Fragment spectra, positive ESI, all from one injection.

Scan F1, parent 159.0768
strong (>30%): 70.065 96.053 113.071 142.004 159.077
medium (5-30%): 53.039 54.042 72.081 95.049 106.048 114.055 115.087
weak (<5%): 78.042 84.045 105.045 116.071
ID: Ion C6H11N2O3+, likely [M+H]+ of C6H10N2O3; structure open. Class: Carboxylic acids and derivatives. It comes off at 9.0 min. CE 30.
Chance of each structure for C6H10N2O3 [M+H]+: NC(CCCN=C=O)C(=O)O (in silico), p=0.09; 2-oxo-1,3-diazepane-4-carboxylic acid, O=C1NCCCC(C(=O)O)N1, p=0.07; not listed, p=0.84
Peak assignments: 53.039 C4H5+; 70.065 C4H8N+ (loss of C2H3NO3); 72.081 C4H10N+ (loss of C2HNO3); 84.045 C4H6NO+ (loss of C2H5NO2); 105.045 C6H5N2+ (loss of 3 H2O); 113.071 C5H9N2O+ (loss of CH2O2); 114.055 C5H8NO2+ (loss of CH3NO); 115.087 C5H11N2O+ (loss of CO2); 116.071 C5H10NO2+ (loss of HNCO); 159.077 C6H11N2O3+ (precursor)

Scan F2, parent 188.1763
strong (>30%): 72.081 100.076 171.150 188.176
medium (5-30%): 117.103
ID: Tentatively N1-Acetylspermidine, CC(=O)NCCCNCCCCN (C9H21N3O, [M+H]+). Class: Carboximidic acids and derivatives. It comes off at 9.0 min. CE 30.
Chance of each structure for C9H21N3O [M+H]+: N1-Acetylspermidine, CC(=O)NCCCNCCCCN, p=0.52; N8-Acetylspermidine, CC(=O)NCCCCNCCCN, p=0.06; not listed, p=0.42
Peak assignments: 72.081 C4H10N+; 100.076 C5H10NO+ (loss of C4H12N2); 117.103 C5H13N2O+ (loss of C4H9N); 171.150 C9H19N2O+ (loss of NH3); 188.176 C9H22N3O+ (precursor)

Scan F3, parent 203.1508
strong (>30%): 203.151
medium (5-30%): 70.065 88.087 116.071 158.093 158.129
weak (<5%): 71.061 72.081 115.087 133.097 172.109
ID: Tentatively Symmetric dimethylarginine, CN=C(NC)NCCCC(N)C(=O)O (C8H18N4O2, [M+H]+). Class: Carboxylic acids and derivatives. It comes off at 9.1 min. CE 30.
Chance of each structure for C8H18N4O2 [M+H]+: Symmetric dimethylarginine, CN=C(NC)NCCCC(N)C(=O)O, p=0.53; N,N-dimethylarginine, [H]N=C(NCCCC(N)C(=O)O)N(C)C, p=0.12; not listed, p=0.35
Peak assignments: 70.065 C4H8N+; 71.061 C3H7N2+; 72.081 C4H10N+; 88.087 C3H10N3+; 115.087 C5H11N2O+ (loss of C3H8N2O); 116.071 C5H10NO2+ (loss of C3H9N3); 133.097 C5H13N2O2+ (loss of C3H6N2); 158.093 C6H12N3O2+ (loss of C2H7N); 158.129 C7H16N3O+ (loss of CH3NO); 172.109 C7H14N3O2+ (loss of CH5N); 203.151 C8H19N4O2+ (precursor)

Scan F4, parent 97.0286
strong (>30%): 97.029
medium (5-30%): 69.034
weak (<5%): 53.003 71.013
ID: Ion C5H5O2+, likely [M+H]+ of C5H4O2; structure open. It comes off at 9.0 min. CE 30.
Chance of each structure for C5H4O2 [M+H]+: 4-Pyrone, O=c1ccocc1, p=0.14; 2,5-dioxabicyclo[4.1.0]hepta-1(6),3-diene, C1=COC2=C(C2)O1, p=0.05; not listed, p=0.81
Peak assignments: 53.003 C3HO+ (loss of C2H4O); 69.034 C4H5O+ (loss of CO); 71.013 C3H3O2+ (loss of C2H2); 97.029 C5H5O2+ (precursor)

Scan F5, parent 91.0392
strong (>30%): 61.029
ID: Ion C3H7O3+, likely [M+H]+ of C3H6O3; structure open. It comes off at 9.1 min. CE 30.
Chance of each structure for C3H6O3 [M+H]+: Dihydroxyacetone, O=C(CO)CO, p=0.47; Methoxyacetic acid, COCC(=O)O, p=0.03; 1,3,5-Trioxane, C1OCOCO1, p=0.03; not listed, p=0.47
Peak assignments: 61.029 C2H5O2+ (loss of CH2O)

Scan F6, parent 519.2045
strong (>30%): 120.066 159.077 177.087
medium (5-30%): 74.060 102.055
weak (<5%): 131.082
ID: Formula candidates: C18H35N2O15+ (100% of fragment height). Under C18H35N2O15+: fragment formulas: 177.087 C6H13N2O4+, 159.077 C6H11N2O3+, 131.082 C5H11N2O2+, 120.066 C4H10NO3+, 102.055 C4H8NO2+, 74.060 C3H8NO+. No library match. It comes off at 9.1 min. CE 30.

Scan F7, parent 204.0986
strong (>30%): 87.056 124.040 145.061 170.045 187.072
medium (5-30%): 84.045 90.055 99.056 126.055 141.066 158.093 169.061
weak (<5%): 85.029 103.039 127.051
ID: Likely Asn-Ala, CC(NC(=O)C(N)CC(N)=O)C(=O)O or a close isomer (C7H13N3O4, [M+H]+). Class: Carboxylic acids and derivatives. It comes off at 9.0 min. CE 30.
Chance of each structure for C7H13N3O4 [M+H]+: Asn-Ala, CC(NC(=O)C(N)CC(N)=O)C(=O)O, p=0.75; not listed, p=0.25
Peak assignments: 84.045 C4H6NO+; 85.029 C4H5O2+; 87.056 C3H7N2O+; 90.055 C3H8NO2+; 99.056 C4H7N2O+; 103.039 C4H7O3+; 124.040 C6H6NO2+ (loss of CH8N2O2); 126.055 C6H8NO2+ (loss of CH6N2O2); 127.051 C5H7N2O2+ (loss of C2H7NO2); 141.066 C6H9N2O2+ (loss of CH5NO2); 145.061 C5H9N2O3+ (loss of C2H5NO); 158.093 C6H12N3O2+ (loss of CH2O2); 169.061 C7H9N2O3+ (loss of H2O + NH3); 187.072 C7H11N2O4+ (loss of NH3)

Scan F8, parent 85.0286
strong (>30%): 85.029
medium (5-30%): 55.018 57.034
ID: Ion C4H5O2+, likely [M+H]+ of C4H4O2; structure open. It comes off at 9.0 min. CE 30.
Chance of each structure for C4H6O3 [M+H-H2O]+: T-HCA, O=C(O)C=CCO, p=0.11; not listed, p=0.89
Peak assignments: 55.018 C3H3O+ (loss of CH2O); 57.034 C3H5O+ (loss of CO); 85.029 C4H5O2+ (precursor)

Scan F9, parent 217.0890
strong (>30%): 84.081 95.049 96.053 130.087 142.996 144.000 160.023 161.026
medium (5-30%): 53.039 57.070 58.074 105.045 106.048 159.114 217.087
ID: Probably not a sample metabolite as such: magnesium adduct ion, MgC4H16N3O4Na+. It comes off at 9.0 min. CE 30.

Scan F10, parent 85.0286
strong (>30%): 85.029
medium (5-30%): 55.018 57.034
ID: Ion C4H5O2+, likely [M+H]+ of C4H4O2; structure open. It comes off at 9.1 min. CE 30.
Chance of each structure for C4H4O2 [M+H]+: 2(5H)-Furanone, O=C1C=CCO1, p=0.20; 2-oxabicyclo[1.1.1]pentan-4-one, O=C1C2CC1O2, p=0.20; 3-methylideneoxirane-2-carbaldehyde, C=C1OC1C=O, p=0.04; not listed, p=0.56
Peak assignments: 55.018 C3H3O+ (loss of CH2O); 57.034 C3H5O+ (loss of CO); 85.029 C4H5O2+ (precursor)

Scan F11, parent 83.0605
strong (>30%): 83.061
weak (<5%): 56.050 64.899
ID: Ion C4H7N2+, likely [M+H]+ of C4H6N2; structure open. A better scan would help confirm this. It comes off at 9.1 min. CE 30.
Chance of each structure for C4H6N2 [M+H]+: Fomepizole, Cc1cn[nH]c1, p=0.29; 2-Methylimidazole, Cc1ncc[nH]1, p=0.06; 1-Methylimidazole, Cn1ccnc1, p=0.06; not listed, p=0.59
Peak assignments: 56.050 C3H6N+ (loss of HCN); 83.061 C4H7N2+ (precursor)

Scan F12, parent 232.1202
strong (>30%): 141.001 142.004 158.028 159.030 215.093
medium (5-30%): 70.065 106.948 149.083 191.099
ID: Neutral losses: NH3 to 215.093. Small ions: 70.065 C4H8N+. No formula scored well. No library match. It comes off at 9.0 min. CE 30.

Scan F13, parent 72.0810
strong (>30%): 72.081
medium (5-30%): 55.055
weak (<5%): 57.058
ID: The ion is C4H10N+. Possibly formed in the source. It comes off at 9.1 min. CE 30.
Peak assignments: 55.055 C4H7+ (loss of NH3); 72.081 C4H10N+ (precursor)

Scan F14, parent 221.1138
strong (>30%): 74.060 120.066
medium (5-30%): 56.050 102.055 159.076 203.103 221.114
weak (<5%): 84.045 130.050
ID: Tentatively threonyl-threonine, CC(O)C(N)C(=O)NC(C(=O)O)C(C)O or a related isomer (C8H16N2O5, [M+H]+). Class: Carboxylic acids and derivatives. It comes off at 9.0 min. CE 30.
Chance of each structure for C8H16N2O5 [M+H]+: threonyl-threonine, CC(O)C(N)C(=O)NC(C(=O)O)C(C)O, p=0.66; CC(O)C(N)C(=O)OC(C)C(N)C(=O)O, p=0.03; not listed, p=0.31
Peak assignments: 56.050 C3H6N+; 74.060 C3H8NO+; 84.045 C4H6NO+; 102.055 C4H8NO2+; 120.066 C4H10NO3+; 130.050 C5H8NO3+ (loss of C3H9NO2); 159.076 C6H11N2O3+ (loss of C2H6O2); 203.103 C8H15N2O4+ (loss of H2O); 221.114 C8H17N2O5+ (precursor)

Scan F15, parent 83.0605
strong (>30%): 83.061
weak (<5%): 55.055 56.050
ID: Ion C4H7N2+, likely [M+H]+ of C4H6N2; structure open. A better scan would help confirm this. It comes off at 9.1 min. CE 30.
Chance of each structure for C4H6N2 [M+H]+: Fomepizole, Cc1cn[nH]c1, p=0.29; 2-Methylimidazole, Cc1ncc[nH]1, p=0.07; 1-Methylimidazole, Cn1ccnc1, p=0.06; not listed, p=0.58
Peak assignments: 56.050 C3H6N+ (loss of HCN); 83.061 C4H7N2+ (precursor)

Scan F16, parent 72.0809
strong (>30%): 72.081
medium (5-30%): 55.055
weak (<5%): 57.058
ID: The ion is C4H10N+. It comes off at 9.0 min. CE 30.
Peak assignments: 55.055 C4H7+ (loss of NH3); 72.081 C4H10N+ (precursor)

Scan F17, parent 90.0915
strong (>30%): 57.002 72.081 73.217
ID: Ion C4H12NO+, likely [M+H]+ of C4H11NO; structure open. Some main peaks are unassigned, so the spectrum may be mixed. It comes off at 9.1 min. CE 30.

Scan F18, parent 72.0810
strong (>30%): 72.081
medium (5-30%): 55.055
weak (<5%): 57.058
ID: The ion is C4H10N+. Possibly formed in the source. It comes off at 8.9 min. CE 30.
Peak assignments: 55.055 C4H7+ (loss of NH3); 72.081 C4H10N+ (precursor)

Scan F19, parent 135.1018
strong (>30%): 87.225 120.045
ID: Ion formula probably C6H15O3+. A better scan would help confirm this. Some main peaks are unassigned, so the spectrum may be mixed. It comes off at 9.1 min. CE 30.

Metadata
Instrument: Thermo Q Exactive Plus Orbitrap
Run details: method: HILIC, positive mode; run type: pooled QC; material: Jejunum
Study: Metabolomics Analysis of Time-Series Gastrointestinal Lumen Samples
